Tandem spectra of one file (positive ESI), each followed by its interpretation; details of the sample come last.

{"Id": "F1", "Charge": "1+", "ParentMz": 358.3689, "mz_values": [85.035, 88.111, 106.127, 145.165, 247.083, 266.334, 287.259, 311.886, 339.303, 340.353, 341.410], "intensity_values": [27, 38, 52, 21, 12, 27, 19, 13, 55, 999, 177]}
Best ion formula, uncertain: C22H48NO2+. Eluted at 757 s.

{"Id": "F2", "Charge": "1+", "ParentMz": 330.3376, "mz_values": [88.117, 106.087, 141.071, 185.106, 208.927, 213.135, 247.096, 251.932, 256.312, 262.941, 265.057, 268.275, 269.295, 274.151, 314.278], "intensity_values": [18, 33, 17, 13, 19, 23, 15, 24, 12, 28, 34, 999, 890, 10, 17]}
Best ion formula, uncertain: C20H44NO2+. This scan alone may not settle the call. Eluted at 755 s.

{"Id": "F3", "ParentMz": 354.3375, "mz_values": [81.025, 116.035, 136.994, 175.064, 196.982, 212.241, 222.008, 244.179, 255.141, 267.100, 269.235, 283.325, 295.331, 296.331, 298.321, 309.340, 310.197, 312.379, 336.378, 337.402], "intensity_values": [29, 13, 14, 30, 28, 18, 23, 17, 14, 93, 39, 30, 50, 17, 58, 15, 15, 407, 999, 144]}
Best ion formula, uncertain: C22H44NO2+. Some main peaks are unassigned, so the spectrum may be mixed. Eluted at 761 s.

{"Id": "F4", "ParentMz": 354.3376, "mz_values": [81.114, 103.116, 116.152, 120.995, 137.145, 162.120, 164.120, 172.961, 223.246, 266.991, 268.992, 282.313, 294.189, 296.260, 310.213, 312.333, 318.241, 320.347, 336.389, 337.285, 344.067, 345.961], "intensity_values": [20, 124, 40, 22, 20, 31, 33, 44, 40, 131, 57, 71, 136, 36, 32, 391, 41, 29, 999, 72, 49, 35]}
Best ion formula, uncertain: C22H44NO2+. Some main peaks are unassigned, so the spectrum may be mixed. Eluted at 751 s.

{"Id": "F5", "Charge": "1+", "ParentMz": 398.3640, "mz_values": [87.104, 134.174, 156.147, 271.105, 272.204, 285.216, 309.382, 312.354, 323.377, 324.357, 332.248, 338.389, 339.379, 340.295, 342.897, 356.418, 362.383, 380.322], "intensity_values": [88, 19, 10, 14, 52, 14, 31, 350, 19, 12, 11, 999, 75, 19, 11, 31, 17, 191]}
Ion formula C24H48NO3+; adduct and structure open. This scan alone may not settle the call. Some main peaks are unassigned, so the spectrum may be mixed. Eluted at 762 s.

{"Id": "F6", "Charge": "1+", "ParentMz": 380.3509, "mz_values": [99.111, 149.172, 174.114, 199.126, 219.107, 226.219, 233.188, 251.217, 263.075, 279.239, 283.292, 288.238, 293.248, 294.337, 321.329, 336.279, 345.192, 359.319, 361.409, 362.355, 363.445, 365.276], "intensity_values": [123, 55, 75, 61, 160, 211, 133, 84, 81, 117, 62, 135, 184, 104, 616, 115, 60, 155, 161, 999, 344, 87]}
Best ion formula, uncertain: C22H47NNaO2+. Another ion of the same compound would help confirm this. Some main peaks are unassigned, so the spectrum may be mixed. Eluted at 757 s.

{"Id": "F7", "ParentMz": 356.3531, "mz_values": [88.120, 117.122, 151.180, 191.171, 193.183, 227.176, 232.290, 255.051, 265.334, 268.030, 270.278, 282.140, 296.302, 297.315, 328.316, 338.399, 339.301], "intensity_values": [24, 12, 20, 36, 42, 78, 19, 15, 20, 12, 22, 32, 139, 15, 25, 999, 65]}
Ion formula C22H46NO2+; adduct and structure open. Some main peaks are unassigned, so the spectrum may be mixed. Eluted at 760 s.

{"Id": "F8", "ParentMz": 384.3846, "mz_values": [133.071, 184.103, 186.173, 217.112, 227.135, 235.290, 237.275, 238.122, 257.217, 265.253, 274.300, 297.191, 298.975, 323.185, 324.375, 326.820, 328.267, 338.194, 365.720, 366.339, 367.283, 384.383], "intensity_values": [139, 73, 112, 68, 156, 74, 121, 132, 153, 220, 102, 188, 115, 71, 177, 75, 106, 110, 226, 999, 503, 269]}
Best ion formula, uncertain: C24H50NO2+. Some main peaks are unassigned, so the spectrum may be mixed. Eluted at 766 s.

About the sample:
Source: Homo sapiens
Mass spectrometer: LTQ Orbitrap Velos
Preparation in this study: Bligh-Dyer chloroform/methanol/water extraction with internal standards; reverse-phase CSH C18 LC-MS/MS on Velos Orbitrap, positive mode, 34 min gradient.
Material: cells
Treatment: GFP plasmid
Strain: HEK293T
Time: 48 h
Study: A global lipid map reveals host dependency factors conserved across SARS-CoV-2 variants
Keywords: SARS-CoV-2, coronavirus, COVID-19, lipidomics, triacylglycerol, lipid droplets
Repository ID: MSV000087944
